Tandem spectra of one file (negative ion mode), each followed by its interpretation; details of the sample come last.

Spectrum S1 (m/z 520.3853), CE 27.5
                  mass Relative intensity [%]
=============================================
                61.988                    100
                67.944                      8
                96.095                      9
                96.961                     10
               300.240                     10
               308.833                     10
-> Candidate ion formulas, none certain: C27H54NO8- (51% of fragment height).

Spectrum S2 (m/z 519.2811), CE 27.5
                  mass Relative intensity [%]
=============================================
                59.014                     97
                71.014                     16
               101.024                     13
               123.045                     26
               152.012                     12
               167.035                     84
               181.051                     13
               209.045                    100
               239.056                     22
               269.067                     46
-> Tentative composition C25H43O11-. Estimated probability 0.75.
Peaks: 269.067 C12H13O7- | 239.056 C11H11O6- | 209.045 C10H9O5- | 181.051 C9H9O4- | 167.035 C8H7O4- | 152.012 C7H4O4-• | 123.045 C7H7O2- | 101.024 C4H5O3- | 71.014 C3H3O2- | 59.014 C2H3O2-

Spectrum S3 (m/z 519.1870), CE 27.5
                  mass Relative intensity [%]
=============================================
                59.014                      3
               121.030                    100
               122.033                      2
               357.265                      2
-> C26H31O11-; most likely C26H32O11 as [M-H]-. No structure assigned. Estimated probability 0.77.
Peaks: 121.030 C7H5O2-

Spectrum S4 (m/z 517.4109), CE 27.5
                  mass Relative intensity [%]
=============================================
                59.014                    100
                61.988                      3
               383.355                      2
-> Tentative composition C29H57O7-. Estimated probability 0.90.
Peaks: 59.014 C2H3O2-

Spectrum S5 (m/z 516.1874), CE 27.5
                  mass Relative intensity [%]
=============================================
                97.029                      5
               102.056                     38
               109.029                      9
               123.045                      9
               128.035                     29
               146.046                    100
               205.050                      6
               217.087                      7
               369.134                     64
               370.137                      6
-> Low-mass fragments fit 146.046 C5H8NO4-, 128.035 C5H6NO3-, 123.045 C7H7O2-, 109.029 C6H5O2-, 102.056 C4H8NO2-.

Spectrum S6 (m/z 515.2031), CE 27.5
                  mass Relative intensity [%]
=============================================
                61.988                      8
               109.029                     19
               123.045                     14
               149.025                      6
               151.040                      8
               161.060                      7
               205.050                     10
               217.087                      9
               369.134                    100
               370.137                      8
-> Low-mass fragments fit 123.045 C7H7O2-, 109.029 C6H5O2-.

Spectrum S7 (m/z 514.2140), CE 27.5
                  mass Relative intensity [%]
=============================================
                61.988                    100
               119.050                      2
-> Candidate ion formulas, none certain: C20H36NO14- (100% of fragment height); C33H28N3O3- (100% of fragment height).

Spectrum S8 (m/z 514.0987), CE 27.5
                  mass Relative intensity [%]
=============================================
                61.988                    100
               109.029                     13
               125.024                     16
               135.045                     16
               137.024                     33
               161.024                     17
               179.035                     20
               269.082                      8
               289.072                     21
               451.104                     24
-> Candidate ion formulas, none certain: C24H20NO12- (94% of fragment height). Under C24H20NO12-: fragments: 289.072 C15H13O6-, 269.082 C16H13O4-, 179.035 C9H7O4-, 161.024 C9H5O3-, 137.024 C7H5O3-, 135.045 C8H7O2-, 125.024 C6H5O3-, 109.029 C6H5O2-.

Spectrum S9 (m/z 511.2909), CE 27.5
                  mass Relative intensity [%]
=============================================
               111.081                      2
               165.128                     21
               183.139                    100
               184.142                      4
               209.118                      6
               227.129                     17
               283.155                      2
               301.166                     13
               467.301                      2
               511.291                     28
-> Tentative composition C27H43O9-.
Peaks: 511.291 C27H43O9- precursor | 301.166 C15H25O6- | 227.129 C12H19O4- | 209.118 C12H17O3- | 183.139 C11H19O2- | 165.128 C11H17O-

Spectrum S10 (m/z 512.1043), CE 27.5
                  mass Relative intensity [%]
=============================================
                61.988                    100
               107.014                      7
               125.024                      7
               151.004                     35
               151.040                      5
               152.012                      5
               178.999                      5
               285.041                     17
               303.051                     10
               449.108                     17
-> Candidate ion formulas, none certain: C25H24NO7P2- (100% of fragment height). Low-mass fragments fit 125.024 C6H5O3-.

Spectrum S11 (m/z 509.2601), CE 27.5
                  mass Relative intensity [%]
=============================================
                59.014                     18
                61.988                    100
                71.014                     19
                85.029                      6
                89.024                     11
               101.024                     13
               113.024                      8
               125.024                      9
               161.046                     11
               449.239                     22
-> Tentative composition C23H41O12-. Some main peaks are unassigned, so the spectrum may be mixed.

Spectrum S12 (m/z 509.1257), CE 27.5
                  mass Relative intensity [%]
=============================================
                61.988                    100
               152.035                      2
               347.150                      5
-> Candidate ion formulas, none certain: C24H27Cl2N2O6- (100% of fragment height).

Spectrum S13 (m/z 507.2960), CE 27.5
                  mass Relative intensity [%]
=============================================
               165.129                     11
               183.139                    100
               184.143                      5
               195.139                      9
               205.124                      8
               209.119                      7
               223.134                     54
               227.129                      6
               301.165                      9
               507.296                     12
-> Tentative composition C28H43O8-. Estimated probability 0.82.
Peaks: 507.296 C28H43O8- precursor | 301.165 C15H25O6- | 227.129 C12H19O4- | 223.134 C13H19O3- | 209.119 C12H17O3- | 205.124 C13H17O2- | 195.139 C12H19O2- | 183.139 C11H19O2- | 165.129 C11H17O-

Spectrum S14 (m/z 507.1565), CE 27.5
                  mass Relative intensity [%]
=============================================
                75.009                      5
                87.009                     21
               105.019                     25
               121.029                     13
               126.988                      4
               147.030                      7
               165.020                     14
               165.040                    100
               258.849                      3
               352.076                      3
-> Low-mass fragments fit 147.030 C5H7O5-, 105.019 C3H5O4-, 87.009 C3H3O3-, 75.009 C2H3O3-.

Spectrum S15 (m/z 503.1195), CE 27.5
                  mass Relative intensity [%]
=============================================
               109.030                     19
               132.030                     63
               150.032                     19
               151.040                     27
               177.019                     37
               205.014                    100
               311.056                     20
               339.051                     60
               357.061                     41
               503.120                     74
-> Tentative composition C24H23O12-. Estimated probability 0.89.
Peaks: 503.120 C24H23O12- precursor | 357.061 C18H13O8- | 339.051 C18H11O7- | 311.056 C17H11O6- | 177.019 C9H5O4- | 151.040 C8H7O3- | 150.032 C8H6O3-• | 109.030 C6H5O2-

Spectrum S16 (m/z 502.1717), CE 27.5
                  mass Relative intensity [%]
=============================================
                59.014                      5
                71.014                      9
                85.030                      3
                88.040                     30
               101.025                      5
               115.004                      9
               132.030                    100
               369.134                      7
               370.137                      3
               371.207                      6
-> Tentative composition C25H28NO10-. Estimated probability 0.65.
Peaks: 369.134 C21H21O6- | 132.030 C4H6NO4- | 115.004 C4H3O4- | 101.025 C4H5O3- | 88.040 C3H6NO2- | 71.014 C3H3O2- | 59.014 C2H3O2-

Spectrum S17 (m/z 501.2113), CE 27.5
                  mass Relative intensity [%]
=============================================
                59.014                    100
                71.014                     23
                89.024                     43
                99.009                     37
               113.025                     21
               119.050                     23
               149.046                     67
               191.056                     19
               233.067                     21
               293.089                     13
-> Candidate ion formulas, none certain: C20H38O12P- (93% of fragment height). Under C20H38O12P-: fragment formulas: 293.089 C11H17O9-, 233.067 C9H13O7-, 191.056 C7H11O6-, 149.046 C5H9O5-, 119.050 C8H7O-, 113.025 C5H5O3-, 99.009 C4H3O3-, 89.024 C3H5O3-, 71.014 C3H3O2-, 59.014 C2H3O2-.

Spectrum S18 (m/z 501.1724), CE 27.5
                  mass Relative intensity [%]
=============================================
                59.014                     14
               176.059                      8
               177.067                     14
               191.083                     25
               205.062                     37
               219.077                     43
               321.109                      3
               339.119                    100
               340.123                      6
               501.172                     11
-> Tentative composition C21H29N2O12-. Estimated probability 0.51.
Peaks: 501.172 C21H29N2O12- precursor | 339.119 C15H19N2O7- | 219.077 C11H11N2O3- | 205.062 C10H9N2O3- | 191.083 C10H11N2O2- | 177.067 C9H9N2O2- | 59.014 C2H3O2-

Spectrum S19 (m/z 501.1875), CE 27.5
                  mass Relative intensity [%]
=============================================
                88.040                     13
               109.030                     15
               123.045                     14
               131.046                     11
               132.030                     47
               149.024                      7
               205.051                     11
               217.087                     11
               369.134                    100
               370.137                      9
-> Low-mass fragments fit 149.024 C8H5O3-, 123.045 C7H7O2-, 109.030 C6H5O2-, 88.040 C3H6NO2-.

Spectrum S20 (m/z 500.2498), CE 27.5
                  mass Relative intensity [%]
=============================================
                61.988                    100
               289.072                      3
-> Tentative composition C24H38NO10-. Estimated probability 0.51.

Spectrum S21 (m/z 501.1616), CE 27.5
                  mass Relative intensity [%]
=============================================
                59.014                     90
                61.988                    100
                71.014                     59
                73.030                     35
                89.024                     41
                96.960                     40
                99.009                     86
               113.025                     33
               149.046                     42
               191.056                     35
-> The ion is C22H29O13-. Estimated probability 1.00.
Peaks: 191.056 C7H11O6- | 149.046 C5H9O5- | 113.025 C5H5O3- | 99.009 C4H3O3- | 89.024 C3H5O3- | 73.030 C3H5O2- | 71.014 C3H3O2- | 59.014 C2H3O2-

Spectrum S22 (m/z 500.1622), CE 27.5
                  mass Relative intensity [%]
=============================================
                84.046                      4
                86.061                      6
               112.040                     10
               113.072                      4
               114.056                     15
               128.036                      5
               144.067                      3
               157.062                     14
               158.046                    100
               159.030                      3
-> Tentative composition C18H30NO15-. Estimated probability 0.57.
Peaks: 158.046 C6H8NO4- | 128.036 C5H6NO3- | 114.056 C5H8NO2- | 112.040 C5H6NO2- | 86.061 C4H8NO-

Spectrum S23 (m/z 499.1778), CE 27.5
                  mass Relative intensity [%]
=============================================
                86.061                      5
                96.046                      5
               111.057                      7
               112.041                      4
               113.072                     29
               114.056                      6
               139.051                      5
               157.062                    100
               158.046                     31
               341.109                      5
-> Low-mass fragments fit 157.062 C6H9N2O3-, 114.056 C5H8NO2-, 113.072 C5H9N2O-, 111.057 C5H7N2O-, 86.061 C4H8NO-.

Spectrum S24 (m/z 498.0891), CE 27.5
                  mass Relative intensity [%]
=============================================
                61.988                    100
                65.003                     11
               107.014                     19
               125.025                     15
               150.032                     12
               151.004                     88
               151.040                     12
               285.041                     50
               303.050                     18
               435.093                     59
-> Low-mass fragments fit 125.025 C6H5O3-.

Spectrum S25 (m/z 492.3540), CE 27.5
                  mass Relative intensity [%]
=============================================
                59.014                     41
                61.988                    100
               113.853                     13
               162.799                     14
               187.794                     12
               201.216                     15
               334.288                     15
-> Candidate ion formulas, none certain: C25H50NO8- (58% of fragment height). Low-mass fragments fit 59.014 C2H3O2-.

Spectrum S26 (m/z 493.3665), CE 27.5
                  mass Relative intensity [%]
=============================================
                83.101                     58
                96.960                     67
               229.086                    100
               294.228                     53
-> Tentative composition C26H54O6P-. Some main peaks are unassigned, so the spectrum may be mixed.

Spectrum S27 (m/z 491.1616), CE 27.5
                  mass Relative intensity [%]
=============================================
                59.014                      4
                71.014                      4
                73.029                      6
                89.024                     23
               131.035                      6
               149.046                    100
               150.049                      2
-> Candidate ion formulas, none certain: C30H23N2O5- (95% of fragment height). Low-mass fragments fit 149.046 C5H9O5-, 89.024 C3H5O3-, 73.029 C3H5O2-. Commonly read as 89.024 (lactate), though other structures fit.

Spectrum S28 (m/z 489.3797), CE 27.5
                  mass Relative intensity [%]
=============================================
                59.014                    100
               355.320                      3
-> Tentative composition C27H53O7-. Estimated probability 0.78.
Peaks: 59.014 C2H3O2-

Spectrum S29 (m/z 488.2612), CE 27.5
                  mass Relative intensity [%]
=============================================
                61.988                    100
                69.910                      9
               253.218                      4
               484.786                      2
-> Candidate ion formulas, none certain: C22H38N3O9- (63% of fragment height).

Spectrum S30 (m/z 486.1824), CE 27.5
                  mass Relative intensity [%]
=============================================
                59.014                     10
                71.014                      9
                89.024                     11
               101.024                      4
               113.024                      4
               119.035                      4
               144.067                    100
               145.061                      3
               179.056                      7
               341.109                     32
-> Tentative composition C18H32NO14-. Estimated probability 0.51.
Peaks: 341.109 C12H21O11- | 179.056 C6H11O6- | 144.067 C6H10NO3- | 119.035 C4H7O4- | 89.024 C3H5O3- | 71.014 C3H3O2- | 59.014 C2H3O2-

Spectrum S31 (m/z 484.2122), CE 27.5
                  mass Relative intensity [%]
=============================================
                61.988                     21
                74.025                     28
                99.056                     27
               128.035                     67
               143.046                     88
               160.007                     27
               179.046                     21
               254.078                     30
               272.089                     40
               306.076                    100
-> Tentative composition C22H34N3O7S-. Class: Carboxylic acids and derivatives. Estimated probability 0.77.
Peaks: 306.076 C10H16N3O6S- | 272.089 C10H14N3O6- | 254.078 C10H12N3O5- | 179.046 C8H7N2O3- | 160.007 C5H6NO3S- | 143.046 C5H7N2O3- | 128.035 C5H6NO3- | 99.056 C4H7N2O- | 74.025 C2H4NO2-

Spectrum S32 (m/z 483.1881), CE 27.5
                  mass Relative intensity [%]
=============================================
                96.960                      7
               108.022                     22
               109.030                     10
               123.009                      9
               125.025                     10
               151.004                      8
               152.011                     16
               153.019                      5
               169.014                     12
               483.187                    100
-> Tentative composition C23H31O11-. Estimated probability 0.83.
Peaks: 483.187 C23H31O11- precursor | 169.014 C7H5O5- | 153.019 C7H5O4- | 152.011 C7H4O4-• | 125.025 C6H5O3- | 109.030 C6H5O2- | 108.022 C6H4O2-•

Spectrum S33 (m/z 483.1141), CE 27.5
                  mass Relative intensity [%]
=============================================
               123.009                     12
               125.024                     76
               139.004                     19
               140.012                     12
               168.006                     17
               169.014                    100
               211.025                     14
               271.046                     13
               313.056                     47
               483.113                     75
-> Tentatively COc1cc(OC2OC(COC(=O)c3cc(O)c(O)c(O)c3)C(O)C(O)C2O)cc(O)c1OC or a related isomer (C21H24O13, [M-H]-). Class: Organooxygen compounds. Estimated probability 0.52.
Candidates for C21H24O13 [M-H]-, with the chance of each: COc1cc(OC2OC(COC(=O)c3cc(O)c(O)c(O)c3)C(O)C(O)C2O)cc(O)c1OC: 7% | COc1cc(OC2OC(COC(=O)c3cc(O)c(O)c(O)c3)C(O)C(O)C2O)cc(OC)c1O: 3% | something else: 90%
Peaks: 483.113 C21H23O13- precursor | 313.056 C13H13O9- | 271.046 C11H11O8- | 211.025 C9H7O6- | 169.014 C7H5O5- | 168.006 C7H4O5-• | 140.012 C6H4O4-• | 125.024 C6H5O3-

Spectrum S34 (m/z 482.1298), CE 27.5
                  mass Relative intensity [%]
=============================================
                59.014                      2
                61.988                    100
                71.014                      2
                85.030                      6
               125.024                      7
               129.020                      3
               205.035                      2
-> Candidate ion formulas, none certain: C21H24NO12- (87% of fragment height). Under C21H24NO12-: main product ions: 125.024 C6H5O3-, 85.030 C4H5O2-.

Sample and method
Species named by the depositors: Saraca dives
MS platform: Q Exactive
Dataset: Reference metabolome of Saraca dives, several tissues, redundant spectra removed
